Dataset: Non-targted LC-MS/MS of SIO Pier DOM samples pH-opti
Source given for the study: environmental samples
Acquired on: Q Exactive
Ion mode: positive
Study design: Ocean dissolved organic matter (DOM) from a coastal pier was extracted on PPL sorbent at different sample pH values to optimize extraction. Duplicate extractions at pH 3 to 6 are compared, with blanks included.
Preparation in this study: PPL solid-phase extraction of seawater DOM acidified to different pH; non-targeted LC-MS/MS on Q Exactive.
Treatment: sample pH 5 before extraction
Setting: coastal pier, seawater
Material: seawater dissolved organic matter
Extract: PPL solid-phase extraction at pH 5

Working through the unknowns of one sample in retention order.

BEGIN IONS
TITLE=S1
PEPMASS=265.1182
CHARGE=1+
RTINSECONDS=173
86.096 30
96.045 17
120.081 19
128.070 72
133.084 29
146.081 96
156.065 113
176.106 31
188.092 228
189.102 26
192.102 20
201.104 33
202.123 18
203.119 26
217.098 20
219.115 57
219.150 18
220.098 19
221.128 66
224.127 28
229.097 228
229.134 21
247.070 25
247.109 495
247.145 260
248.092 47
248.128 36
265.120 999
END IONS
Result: The ion is C13H17N2O4+.

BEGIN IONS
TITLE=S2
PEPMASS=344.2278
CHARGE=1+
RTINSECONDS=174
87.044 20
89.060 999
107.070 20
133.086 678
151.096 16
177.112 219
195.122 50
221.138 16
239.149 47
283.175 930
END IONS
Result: [M+NH4]+ of C14H30O8, probably heptaethylene glycol, OCCOCCOCCOCCOCCOCCOCCO.
Candidates for C14H30O8 [M+NH4]+, with the chance of each: 0.79 heptaethylene glycol, OCCOCCOCCOCCOCCOCCOCCO; 0.21 not listed
Fragment ions: 89.060: C4H9O2+ (piece *CCOCCO); 133.086: C6H13O3+ (piece *CCOCCOCCO); 177.112: C8H17O4+ (piece *CCOCCOCCOCCO); 195.122: C8H19O5+ (piece *OCCOCCOCCOCCO); 239.149: C10H23O6+ (piece *OCCOCCOCCOCCOCCO); 283.175: C12H27O7+ (piece *OCCOCCOCCOCCOCCOCCO)

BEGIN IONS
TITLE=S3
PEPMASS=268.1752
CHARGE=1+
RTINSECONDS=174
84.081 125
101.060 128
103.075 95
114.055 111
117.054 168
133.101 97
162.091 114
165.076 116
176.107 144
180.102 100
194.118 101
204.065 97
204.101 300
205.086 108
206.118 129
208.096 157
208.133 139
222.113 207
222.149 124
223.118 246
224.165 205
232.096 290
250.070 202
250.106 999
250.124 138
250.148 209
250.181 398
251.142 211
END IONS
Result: The ion is C11H26NO6+. A better scan would help confirm this.

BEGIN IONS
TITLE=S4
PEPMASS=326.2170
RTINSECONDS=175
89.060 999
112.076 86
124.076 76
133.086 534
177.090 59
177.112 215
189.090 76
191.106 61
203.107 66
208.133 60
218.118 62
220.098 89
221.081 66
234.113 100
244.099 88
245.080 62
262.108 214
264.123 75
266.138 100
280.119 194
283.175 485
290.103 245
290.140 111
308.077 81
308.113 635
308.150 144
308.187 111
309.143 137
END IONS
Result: Ion formula probably C14H32NO7+.
Fragment ions: 89.060: C4H9O2+; 112.076: C6H10NO+; 124.076: C7H10NO+; 133.086: C6H13O3+; 177.090: C11H13O2+; 177.112: C8H17O4+; 208.133: C12H18NO2+; 283.175: C12H27O7+ (C2H5N lost)

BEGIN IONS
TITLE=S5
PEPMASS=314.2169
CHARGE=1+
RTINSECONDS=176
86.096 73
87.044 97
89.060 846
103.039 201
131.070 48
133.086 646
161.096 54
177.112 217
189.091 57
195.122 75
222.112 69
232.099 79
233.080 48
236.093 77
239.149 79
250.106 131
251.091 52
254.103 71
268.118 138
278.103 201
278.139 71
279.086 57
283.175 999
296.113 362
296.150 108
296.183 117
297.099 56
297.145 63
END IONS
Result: C13H32NO7+; most likely C13H28O7 as [M+NH4]+. No structure assigned.
Candidates for C13H28O7 [M+NH4]+, with the chance of each: 0.34 hexaethylene glycol monomethyl ether, COCCOCCOCCOCCOCCOCCO; 0.07 OCCCOCCOCCOCCOCCOCCO; 0.59 not listed
Fragment ions: 87.044: C4H7O2+; 89.060: C4H9O2+; 103.039: C4H7O3+; 131.070: C6H11O3+; 133.086: C6H13O3+; 161.096: C11H13O+; 195.122: C8H19O5+; 239.149: C10H23O6+ (C3H9NO lost); 283.175: C12H27O7+ (CH5N lost)

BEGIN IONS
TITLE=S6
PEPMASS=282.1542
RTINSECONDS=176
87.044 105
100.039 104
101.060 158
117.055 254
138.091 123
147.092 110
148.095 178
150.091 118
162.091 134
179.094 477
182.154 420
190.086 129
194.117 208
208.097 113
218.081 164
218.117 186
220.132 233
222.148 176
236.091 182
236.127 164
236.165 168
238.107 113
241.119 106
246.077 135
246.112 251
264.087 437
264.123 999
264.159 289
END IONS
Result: Low-mass fragments fit 147.092 C9H11N2+, 138.091 C8H12NO+, 117.055 C5H9O3+, 101.060 C5H9O2+, 87.044 C4H7O2+.

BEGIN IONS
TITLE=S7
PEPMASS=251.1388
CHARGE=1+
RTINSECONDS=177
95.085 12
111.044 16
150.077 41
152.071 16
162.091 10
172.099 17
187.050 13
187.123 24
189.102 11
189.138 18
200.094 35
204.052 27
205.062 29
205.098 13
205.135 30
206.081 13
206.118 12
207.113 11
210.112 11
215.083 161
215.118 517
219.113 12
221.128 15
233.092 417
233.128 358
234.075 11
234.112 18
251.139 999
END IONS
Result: Ion formula probably C13H19N2O3+.
Candidates for C13H18N2O3 [M+H]+, with the chance of each: 0.26 Cladosin C (major tautomer), CC(C)=C1NC(=O)C(C(=N)C=CCC(C)O)=C1O; 0.74 not listed
Fragment ions: 187.123: C12H15N2+ (CH2O2 + H2O lost); 215.118: C13H15N2O+ (2 H2O lost); 233.128: C13H17N2O2+ (H2O lost); 251.139: C13H19N2O3+ precursor

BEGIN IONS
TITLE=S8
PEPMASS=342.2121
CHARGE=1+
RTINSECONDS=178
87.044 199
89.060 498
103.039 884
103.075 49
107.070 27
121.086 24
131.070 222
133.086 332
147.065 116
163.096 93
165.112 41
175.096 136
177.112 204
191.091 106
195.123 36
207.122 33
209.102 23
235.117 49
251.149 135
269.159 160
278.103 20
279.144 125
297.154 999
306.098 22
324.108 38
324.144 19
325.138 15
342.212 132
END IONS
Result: Tentatively CCOC(=O)COCCOCCOCCOCCOCCO or a related isomer (C14H28O8, [M+NH4]+).
Candidates for C14H28O8 [M+NH4]+, with the chance of each: 0.42 CCOC(=O)COCCOCCOCCOCCOCCO; 0.58 not listed
Fragment ions: 87.044: C4H7O2+; 89.060: C4H9O2+; 103.039: C4H7O3+; 103.075: C5H11O2+; 131.070: C6H11O3+; 133.086: C6H13O3+; 147.065: C6H11O4+; 163.096: C7H15O4+; 165.112: C7H17O4+; 175.096: C8H15O4+; 177.112: C8H17O4+; 251.149: C11H23O6+ (C3H9NO2 lost); 269.159: C11H25O7+ (C3H7NO lost); 279.144: C12H23O7+ (C2H9NO lost); 297.154: C12H25O8+ (C2H7N lost); 342.212: C14H32NO8+ precursor

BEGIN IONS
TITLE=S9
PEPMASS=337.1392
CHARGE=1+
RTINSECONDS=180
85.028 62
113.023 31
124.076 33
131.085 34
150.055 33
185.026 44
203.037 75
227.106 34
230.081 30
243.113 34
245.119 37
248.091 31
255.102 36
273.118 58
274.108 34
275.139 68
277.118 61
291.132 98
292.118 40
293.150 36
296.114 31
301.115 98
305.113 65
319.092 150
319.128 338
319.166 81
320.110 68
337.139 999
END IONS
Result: Ion formula probably C16H21N2O6+.
Fragment ions: 85.028: C4H5O2+; 113.023: C5H5O3+; 124.076: C7H10NO+; 131.085: C10H11+; 150.055: C8H8NO2+; 227.106: C15H15O2+; 230.081: C13H12NO3+; 243.113: C14H15N2O2+ (C2H6O4 lost); 248.091: C13H14NO4+ (C3H7NO2 lost); 274.108: C15H16NO4+ (CH5NO2 lost); 275.139: C15H19N2O3+ (CH2O3 lost); 277.118: C14H17N2O4+ (C2H4O2 lost); 292.118: C15H18NO5+ (CH3NO lost); 293.150: C15H21N2O4+ (CO2 lost); 305.113: C15H17N2O5+ (CH4O lost); 319.128: C16H19N2O5+ (H2O lost); 337.139: C16H21N2O6+ precursor

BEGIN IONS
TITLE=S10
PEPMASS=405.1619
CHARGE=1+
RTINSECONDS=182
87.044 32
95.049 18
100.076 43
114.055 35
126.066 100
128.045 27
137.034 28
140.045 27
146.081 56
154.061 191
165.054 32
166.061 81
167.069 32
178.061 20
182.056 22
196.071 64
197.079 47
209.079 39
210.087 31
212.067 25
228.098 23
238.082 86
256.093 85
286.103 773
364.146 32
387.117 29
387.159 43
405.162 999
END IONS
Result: Low-mass fragments fit 154.061 C6H8N3O2+, 146.081 C6H12NO3+, 126.066 C5H8N3O+, 100.076 C5H10NO+.

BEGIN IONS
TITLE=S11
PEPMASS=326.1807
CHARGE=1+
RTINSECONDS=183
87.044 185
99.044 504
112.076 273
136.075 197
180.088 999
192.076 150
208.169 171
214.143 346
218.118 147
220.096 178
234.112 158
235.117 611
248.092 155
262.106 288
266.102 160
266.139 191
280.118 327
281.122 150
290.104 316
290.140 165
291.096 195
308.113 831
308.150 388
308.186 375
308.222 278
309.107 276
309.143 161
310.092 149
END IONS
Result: Ion formula probably C13H28NO8+. The call may need more than this one scan.

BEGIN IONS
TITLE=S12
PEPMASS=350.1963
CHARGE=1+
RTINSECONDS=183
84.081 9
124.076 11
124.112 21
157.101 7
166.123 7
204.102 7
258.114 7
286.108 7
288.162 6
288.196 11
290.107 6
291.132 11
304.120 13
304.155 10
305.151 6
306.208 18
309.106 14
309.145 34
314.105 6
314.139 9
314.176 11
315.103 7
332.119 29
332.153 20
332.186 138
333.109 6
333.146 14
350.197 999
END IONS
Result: Neutral losses: H2O to 332.186. Low-mass fragments fit 166.123 C10H16NO+, 157.101 C12H13+, 124.112 C8H14N+, 124.076 C7H10NO+, 84.081 C5H10N+.

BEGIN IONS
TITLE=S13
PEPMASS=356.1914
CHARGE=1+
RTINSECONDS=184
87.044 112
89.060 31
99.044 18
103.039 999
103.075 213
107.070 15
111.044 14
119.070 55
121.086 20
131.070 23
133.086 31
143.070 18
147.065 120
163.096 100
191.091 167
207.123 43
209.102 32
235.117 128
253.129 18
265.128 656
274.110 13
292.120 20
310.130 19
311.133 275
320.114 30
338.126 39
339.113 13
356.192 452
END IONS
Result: C14H30NO9+; most likely C14H26O9 as [M+NH4]+. No structure assigned.
Candidates for C14H26O9 [M+NH4]+, with the chance of each: 0.21 CCOC(=O)COCCOCCOCCOCCOCC(=O)O; 0.79 not listed
Fragment ions: 87.044: C4H7O2+; 103.039: C4H7O3+; 103.075: C5H11O2+; 119.070: C5H11O3+; 147.065: C6H11O4+; 163.096: C7H15O4+; 191.091: C8H15O5+; 207.123: C9H19O5+; 235.117: C10H19O6+; 265.128: C11H21O7+ (C3H9NO2 lost); 311.133: C12H23O9+ (C2H7N lost); 356.192: C14H30NO9+ precursor

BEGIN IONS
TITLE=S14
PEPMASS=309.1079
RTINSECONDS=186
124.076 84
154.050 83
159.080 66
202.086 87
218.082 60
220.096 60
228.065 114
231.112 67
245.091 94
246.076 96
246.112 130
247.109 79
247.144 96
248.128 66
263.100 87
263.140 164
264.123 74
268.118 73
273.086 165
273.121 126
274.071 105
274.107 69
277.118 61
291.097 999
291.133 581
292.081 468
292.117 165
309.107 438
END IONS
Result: Ion formula probably C14H17N2O6+.
Fragment ions: 124.076: C7H10NO+; 154.050: C7H8NO3+; 159.080: C11H11O+; 202.086: C12H12NO2+; 218.082: C12H12NO3+ (C2H5NO3 lost); 220.096: C12H14NO3+ (C2H3NO3 lost); 228.065: C13H10NO3+ (CH7NO3 lost); 231.112: C13H15N2O2+ (CH2O4 lost); 245.091: C13H13N2O3+ (CH2O2 + H2O lost); 246.076: C13H12NO4+ (CH5NO2 lost); 274.071: C14H12NO5+ (H2O + NH3 lost); 291.097: C14H15N2O5+ (H2O lost); 292.081: C14H14NO6+ (NH3 lost); 309.107: C14H17N2O6+ precursor

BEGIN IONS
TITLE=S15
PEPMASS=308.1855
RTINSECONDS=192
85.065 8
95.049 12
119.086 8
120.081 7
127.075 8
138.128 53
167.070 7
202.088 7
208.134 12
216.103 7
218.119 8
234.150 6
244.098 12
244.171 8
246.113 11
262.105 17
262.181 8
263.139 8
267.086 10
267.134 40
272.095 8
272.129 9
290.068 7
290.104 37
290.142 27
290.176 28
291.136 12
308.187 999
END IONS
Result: Ion formula probably C17H26NO4+. The call may need more than this one scan.

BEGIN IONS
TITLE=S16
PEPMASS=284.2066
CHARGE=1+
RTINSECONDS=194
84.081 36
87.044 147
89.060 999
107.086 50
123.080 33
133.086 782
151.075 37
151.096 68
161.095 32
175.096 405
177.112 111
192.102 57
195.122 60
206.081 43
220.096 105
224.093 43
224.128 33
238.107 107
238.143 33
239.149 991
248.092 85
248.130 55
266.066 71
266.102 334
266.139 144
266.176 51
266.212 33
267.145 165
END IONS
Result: C12H30NO6+; most likely C12H26O6 as [M+NH4]+. No structure assigned.
Candidates for C12H26O6 [M+NH4]+, with the chance of each: 0.23 3,6,9,12,15-Pentaoxaheptadecan-1-ol, CCOCCOCCOCCOCCOCCO; 0.77 not listed
Fragment ions: 87.044: C4H7O2+; 89.060: C4H9O2+; 107.086: C8H11+; 133.086: C6H13O3+; 151.096: C6H15O4+; 195.122: C8H19O5+ (C4H11NO lost); 239.149: C10H23O6+ (C2H7N lost)

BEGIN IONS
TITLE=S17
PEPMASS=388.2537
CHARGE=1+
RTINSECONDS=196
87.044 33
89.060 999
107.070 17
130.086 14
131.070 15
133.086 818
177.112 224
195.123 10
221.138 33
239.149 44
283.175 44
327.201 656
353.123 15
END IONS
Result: [M+NH4]+ of C16H34O9, probably Octaethylene glycol, OCCOCCOCCOCCOCCOCCOCCOCCO.
Candidates for C16H34O9 [M+NH4]+, with the chance of each: 0.88 Octaethylene glycol, OCCOCCOCCOCCOCCOCCOCCOCCO; 0.12 not listed
Fragment ions: 89.060: C4H9O2+ (piece *CCOCCO); 133.086: C6H13O3+ (piece *CCOCCOCCO); 177.112: C8H17O4+ (piece *CCOCCOCCOCCO); 239.149: C10H23O6+ (piece *OCCOCCOCCOCCOCCO); 283.175: C12H27O7+ (piece *OCCOCCOCCOCCOCCOCCO); 327.201: C14H31O8+ (piece *OCCOCCOCCOCCOCCOCCOCCO)

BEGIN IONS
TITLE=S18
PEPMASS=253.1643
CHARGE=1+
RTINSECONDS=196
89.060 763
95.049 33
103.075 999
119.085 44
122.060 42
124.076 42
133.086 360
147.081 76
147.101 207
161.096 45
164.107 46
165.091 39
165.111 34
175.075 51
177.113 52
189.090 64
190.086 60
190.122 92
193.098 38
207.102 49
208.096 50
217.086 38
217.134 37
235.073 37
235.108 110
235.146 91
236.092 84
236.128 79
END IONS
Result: Low-mass fragments fit 147.101 C7H15O3+, 133.086 C6H13O3+, 103.075 C5H11O2+, 89.060 C4H9O2+. Formula candidates: C11H25O6+ (score 0.46, explains 45%).

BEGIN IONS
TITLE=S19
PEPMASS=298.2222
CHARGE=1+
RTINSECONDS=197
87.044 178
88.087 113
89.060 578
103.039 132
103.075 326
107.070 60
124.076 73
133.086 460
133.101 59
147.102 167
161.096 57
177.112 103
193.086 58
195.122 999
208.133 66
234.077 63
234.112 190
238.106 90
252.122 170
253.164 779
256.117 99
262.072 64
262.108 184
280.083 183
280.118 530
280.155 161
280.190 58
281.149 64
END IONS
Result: Ion formula probably C13H32NO6+.
Fragment ions: 87.044: C4H7O2+; 89.060: C4H9O2+; 103.039: C4H7O3+; 103.075: C5H11O2+; 107.070: C4H11O3+; 133.086: C6H13O3+; 133.101: C10H13+; 147.102: C7H15O3+; 161.096: C11H13O+; 195.122: C8H19O5+; 253.164: C11H25O6+ (C2H7N lost)
